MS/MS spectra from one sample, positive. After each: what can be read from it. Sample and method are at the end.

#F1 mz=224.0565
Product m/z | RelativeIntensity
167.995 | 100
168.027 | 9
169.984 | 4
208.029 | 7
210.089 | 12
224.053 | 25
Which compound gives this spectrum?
Composition C11H14NS2+; not identified further. This scan alone may not settle the call. RT = 423 s

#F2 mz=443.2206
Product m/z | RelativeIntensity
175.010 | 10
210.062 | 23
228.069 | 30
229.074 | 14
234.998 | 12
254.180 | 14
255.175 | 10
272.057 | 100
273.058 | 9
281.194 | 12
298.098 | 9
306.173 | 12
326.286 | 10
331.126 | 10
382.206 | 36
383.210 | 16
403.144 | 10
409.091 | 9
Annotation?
Tentative formulas, best first: C21H35N2O6S+ (score 0.11, explains 66%). RT = 430 s

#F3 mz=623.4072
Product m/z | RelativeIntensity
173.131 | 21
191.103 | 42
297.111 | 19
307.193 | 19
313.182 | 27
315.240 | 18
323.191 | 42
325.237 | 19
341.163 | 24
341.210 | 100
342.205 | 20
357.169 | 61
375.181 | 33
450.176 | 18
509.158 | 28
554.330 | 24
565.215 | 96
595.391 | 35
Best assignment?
Composition C40H56NaO4+; not identified further. This scan alone may not settle the call. Some main peaks are unassigned, so the spectrum may be mixed. RT = 434 s

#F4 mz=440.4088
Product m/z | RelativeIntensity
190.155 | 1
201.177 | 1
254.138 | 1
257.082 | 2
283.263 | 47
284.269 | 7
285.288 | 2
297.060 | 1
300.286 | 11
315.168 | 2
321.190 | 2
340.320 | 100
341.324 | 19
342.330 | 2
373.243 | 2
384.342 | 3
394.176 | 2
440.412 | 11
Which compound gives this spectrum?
Composition C27H54NO3+; not identified further. This scan alone may not settle the call. RT = 441 s.
Peak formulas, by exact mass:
m/z 440.412 C27H54NO3+ (precursor)
m/z 340.320 C21H42NO2+
m/z 283.263 C18H35O2+

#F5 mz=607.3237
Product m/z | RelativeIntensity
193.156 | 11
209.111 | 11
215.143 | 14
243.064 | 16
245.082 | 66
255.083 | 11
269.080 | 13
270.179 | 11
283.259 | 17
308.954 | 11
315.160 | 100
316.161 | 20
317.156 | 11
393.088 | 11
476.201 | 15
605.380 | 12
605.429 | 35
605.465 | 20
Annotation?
Ion formula probably C34H48NaO8+. RT = 441 s

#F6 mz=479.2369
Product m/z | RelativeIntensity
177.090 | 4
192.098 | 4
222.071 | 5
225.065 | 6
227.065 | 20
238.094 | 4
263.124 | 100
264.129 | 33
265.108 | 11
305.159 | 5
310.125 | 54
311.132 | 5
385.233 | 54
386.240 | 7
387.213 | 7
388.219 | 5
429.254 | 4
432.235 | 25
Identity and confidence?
Ion formula probably C22H36N2NaO8+. RT = 442 s.
Peak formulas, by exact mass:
m/z 385.233 C19H33N2O6+ (loss of C3H3NaO2)
m/z 310.125 C13H21NNaO6+
m/z 305.159 C14H25O7+
m/z 265.108 C14H17O5+
m/z 227.065 C9H11N2O5+
m/z 225.065 C13H9N2O2+

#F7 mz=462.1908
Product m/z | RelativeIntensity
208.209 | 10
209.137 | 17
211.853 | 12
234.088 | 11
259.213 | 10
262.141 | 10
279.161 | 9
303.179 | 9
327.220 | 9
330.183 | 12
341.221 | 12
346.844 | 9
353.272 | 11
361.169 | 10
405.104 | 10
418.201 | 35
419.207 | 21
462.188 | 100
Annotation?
Mass differences fit CO2 to 418.201. RT = 446 s

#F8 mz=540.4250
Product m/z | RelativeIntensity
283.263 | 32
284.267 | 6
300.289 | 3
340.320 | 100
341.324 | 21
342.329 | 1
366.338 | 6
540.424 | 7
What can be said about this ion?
Likely formula C31H57NO6 ([M+H]+, ion C31H58NO6+). RT = 448 s.
Ranked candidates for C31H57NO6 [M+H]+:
CCCCCCCCCCCCCCCC(=O)OCCN1C(C)(C)CC(OC(=O)CCC(=O)O)CC1(C)C (in silico) 0.23
none of these 0.77
Peak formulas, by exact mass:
m/z 540.424 C31H58NO6+ (precursor)
m/z 340.320 C21H42NO2+
m/z 283.263 C18H35O2+

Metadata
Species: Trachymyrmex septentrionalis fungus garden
Mass spectrometer: maXis
Extract: dichloromethane/methanol
Material: fungus garden
Method: C18 reversed phase, ESI, maXis Q-TOF
Project: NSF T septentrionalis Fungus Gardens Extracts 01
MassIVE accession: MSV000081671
